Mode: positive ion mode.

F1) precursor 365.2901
moderate:
72.084, 81.966, 99.047, 99.929, 138.056 [C7H8NO2+], 156.880, 160.992, 171.000, 178.887, 179.987, 183.788, 184.152, 184.976, 185.114, 185.967, 205.139, 219.999, 221.038, 229.071, 234.187, 251.088, 261.102, 266.117, 267.081, 271.023, 277.200, 283.906, 298.072, 310.068, 331.090, 340.209, 348.891, 359.244
major:
156.139 [C9H18NO+], 157.141, 183.149 [C10H19N2O+]
Annotation?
Composition C20H37N4O2+; not identified further. A better scan would help confirm this. tR 250 s.

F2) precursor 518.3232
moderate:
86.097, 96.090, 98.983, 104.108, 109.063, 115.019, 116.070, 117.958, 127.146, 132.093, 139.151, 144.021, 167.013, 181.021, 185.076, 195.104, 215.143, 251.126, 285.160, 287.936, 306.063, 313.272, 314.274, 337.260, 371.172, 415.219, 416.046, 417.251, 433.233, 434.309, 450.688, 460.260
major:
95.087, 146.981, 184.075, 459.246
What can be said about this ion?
Tentative composition C26H49NO7P+. tR 403 s.

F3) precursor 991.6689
moderate:
105.107, 184.075, 299.099, 311.147 [C16H23O6+], 335.135, 355.156, 357.144, 370.429, 385.274, 410.082, 478.335, 502.282, 600.447 [C33H62NO8+], 603.253, 607.375 [C27H61O10P2+], 610.255, 621.314 [C26H55O12P2+], 636.388, 656.055, 658.179, 667.278, 673.187, 706.335, 713.177, 785.373, 788.451, 862.467, 897.534, 915.783, 933.542, 989.618
major:
104.106, 496.335, 497.350, 518.329, 991.668 [C48H101N2O14P2+ precursor]
Annotation?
Composition C48H101N2O14P2+; not identified further. A better scan would help confirm this. tR 410 s.

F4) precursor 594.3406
moderate:
95.093, 104.109, 106.065 [C7H8N+], 109.100, 125.001, 141.064, 142.030, 184.102, 185.075, 201.012, 268.763, 282.268, 282.294, 298.276 [C18H36NO2+], 305.198 [C18H27NO3+•], 313.311 [C20H41O2+], 314.279, 321.118, 321.208 [C22H27NO+•], 323.269 [C17H40O3P+], 348.208, 350.247 [C17H37NO4P+], 365.130, 371.152, 376.287 [C23H38NO3+], 389.245 [C20H38O5P+], 430.007, 435.294, 452.356 [C23H50NO7+], 453.321 [C26H45O6+], 539.188, 577.334 [C28H52NO9P+•]
major:
184.074, 215.094 [C13H13NO2+•], 313.274 [C19H37O3+], 451.302
Best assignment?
Tentative composition C28H53NO10P+. tR 423 s.

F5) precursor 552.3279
moderate:
98.981, 104.107 [C5H14NO+], 104.129, 125.006, 173.094, 183.802, 184.107, 185.067, 193.079, 213.107, 249.010, 250.178, 268.995, 275.947, 287.946, 311.814, 314.005, 320.982, 338.129, 342.817, 347.155, 372.141 [C13H27NO9P+], 382.968, 389.849, 396.934, 409.181, 412.909, 417.007, 430.836, 430.906, 446.918, 447.213, 450.848, 473.928, 534.331
major:
184.075
Best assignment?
Composition C26H51NO9P+; not identified further. A better scan would help confirm this. tR 308 s.

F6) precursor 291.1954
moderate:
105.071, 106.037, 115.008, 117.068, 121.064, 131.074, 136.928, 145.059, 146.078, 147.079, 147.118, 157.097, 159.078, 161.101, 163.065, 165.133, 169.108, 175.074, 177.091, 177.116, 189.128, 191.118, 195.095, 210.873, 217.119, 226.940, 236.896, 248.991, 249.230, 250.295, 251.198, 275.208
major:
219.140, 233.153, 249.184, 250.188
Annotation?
Composition C18H27O3+; not identified further. tR 405 s.

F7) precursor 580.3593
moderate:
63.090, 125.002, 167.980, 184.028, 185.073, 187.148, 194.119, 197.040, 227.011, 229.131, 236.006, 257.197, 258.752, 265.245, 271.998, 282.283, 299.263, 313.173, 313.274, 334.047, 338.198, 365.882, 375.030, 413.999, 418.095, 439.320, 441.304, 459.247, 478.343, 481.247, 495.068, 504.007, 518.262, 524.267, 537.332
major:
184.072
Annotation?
Tentative composition C28H55NO9P+. tR 416 s.

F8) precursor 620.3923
minor:
245.226 [C18H29+], 267.272, 280.236, 344.257, 357.056
moderate:
85.098, 97.068, 104.103, 109.100, 146.980, 153.842, 174.065, 176.990, 177.997, 178.141, 186.089 [C5H17NO4P+], 203.057, 265.009 [C8H10O8P+], 283.019, 309.204, 324.270 [C23H34N+], 335.075, 335.997, 342.310, 402.047, 443.292 [C24H44O5P+], 444.258, 456.253, 461.262, 462.273, 596.135, 605.297, 620.397 [C31H59NO9P+ precursor]
major:
184.073, 341.302, 443.250
Which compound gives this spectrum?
Tentative composition C31H59NO9P+. Likely class: Glycerophospholipids. tR 439 s.

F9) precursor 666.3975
moderate:
100.034, 126.140, 131.051, 140.070, 144.076, 159.184, 185.073, 239.249, 241.965, 252.160 [C14H22NO3+], 265.258, 272.065, 282.280 [C18H36NO+], 301.176 [C12H30O6P+], 313.270, 319.094 [C13H20O7P+], 322.281, 325.952, 333.209, 339.296, 367.329, 371.160, 376.241, 392.203 [C14H35NO9P+], 397.326, 407.117, 423.286 [C21H44O6P+], 471.210, 507.553, 527.326, 544.402, 563.075, 645.088, 662.455, 664.368
major:
184.073
Annotation?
Probably PC 24:2;O3, C32H60NO11P, as [M+H]+. A better scan would help confirm this. tR 423 s.

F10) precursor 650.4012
moderate:
94.056, 109.100, 129.104, 135.004, 155.035, 155.090, 163.011, 181.047, 184.897, 185.079, 216.135, 257.248 [C16H33O2+], 285.072 [C9H18O8P+], 295.185, 309.165 [C24H21+], 311.140 [C16H24O4P+], 323.211, 339.284, 363.089, 378.015, 379.326, 400.983, 423.307, 435.307, 438.735, 451.218, 463.294, 465.307, 475.337, 492.268, 507.270 [C24H44O9P+], 521.303 [C29H46O6P+], 609.281, 648.413, 650.393
major:
184.073
Which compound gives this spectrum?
Tentative composition C32H61NO10P+. A better scan would help confirm this. tR 416 s.

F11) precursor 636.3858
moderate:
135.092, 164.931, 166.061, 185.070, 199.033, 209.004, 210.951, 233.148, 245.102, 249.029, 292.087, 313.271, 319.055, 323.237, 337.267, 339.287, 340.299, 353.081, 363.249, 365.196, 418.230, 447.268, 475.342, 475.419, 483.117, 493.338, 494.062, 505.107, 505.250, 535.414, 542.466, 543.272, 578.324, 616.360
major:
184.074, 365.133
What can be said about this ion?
Tentative composition C31H59NO10P+. A better scan would help confirm this. tR 433 s.

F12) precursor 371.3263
minor:
149.847, 178.885, 285.029
moderate:
79.055, 95.085 [C7H11+], 98.995, 110.105, 117.070 [C9H9+], 123.117 [C9H15+], 127.137, 154.877, 193.203, 210.258, 211.202, 213.078, 214.962, 215.094, 223.135, 233.060, 233.104, 251.863, 261.044, 270.275, 271.203 [C14H27N2O3+], 274.216, 287.269 [C16H35N2O2+ (C5H8O lost)], 288.213, 291.058, 295.193, 299.072, 312.875, 313.206, 324.326, 325.324
major:
268.263 [C17H34NO+], 269.267
Which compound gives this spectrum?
Tentative composition C21H43N2O3+. tR 367 s.

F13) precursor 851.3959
moderate:
119.083, 185.073, 215.137, 281.122 [C11H21O8+], 308.079, 357.170 [C21H25O5+], 367.188 [C21H28NaO4+], 375.115, 378.224, 391.223 [C24H32NaO3+], 412.226, 422.051, 434.255, 438.028, 438.286, 438.390, 439.106, 439.221, 440.208, 455.211, 488.698, 502.188, 512.869, 517.937, 519.182, 561.354 [C34H50NaO5+], 578.308, 582.119, 605.290, 635.179, 639.038, 677.985, 705.774, 797.047
major:
437.193, 438.198
Best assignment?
Tentative composition C48H60NaO12+. A better scan would help confirm this. tR 370 s.

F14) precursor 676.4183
moderate:
98.987, 104.106 [C5H14NO+], 118.016, 146.080, 155.010 [C3H8O5P+], 181.090, 184.117, 185.078, 186.079, 272.067 [C11H15NO5P+], 282.825, 295.828, 301.189, 313.276 [C22H35N+•], 315.277, 340.300 [C24H38N+], 343.159, 350.243, 363.256, 365.259, 367.225, 392.151, 397.282, 406.230, 406.298, 419.281 [C25H39O5+], 456.933, 457.086, 459.251 [C23H40O7P+], 493.354 [C29H49O6+], 513.026, 533.464, 633.312, 652.443, 676.421 [C34H63NO10P+ precursor]
major:
184.072
Annotation?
Tentatively the lipid PS 28:2 (C34H62NO10P, [M+H]+). tR 429 s.

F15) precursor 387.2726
moderate:
95.081, 106.036, 155.087, 159.098, 161.962, 169.035, 178.080, 179.009, 179.126, 185.793, 187.072, 189.001, 204.095, 204.880, 209.032, 230.005, 232.050, 237.894, 251.850, 264.908, 267.120, 268.926, 269.095, 271.055, 285.106, 297.005, 309.180, 311.052, 312.892, 325.130, 332.226, 337.004, 342.128
major:
178.122, 205.130 [C10H18N2NaO+], 206.137
What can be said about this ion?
Tentative composition C20H36N4NaO2+. A better scan would help confirm this. tR 240 s.

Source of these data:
Organism: Mus musculus
Mass spectrometer: maXis
Run details: health: healthy; method: extraction ethanol-water (9:1); C18 positive ESI; sex: female; extract: ethanol-water (9:1); genotype: specific pathogen free
Study: 3D Germ Free and Specific Pathogen Free Mice
Accession: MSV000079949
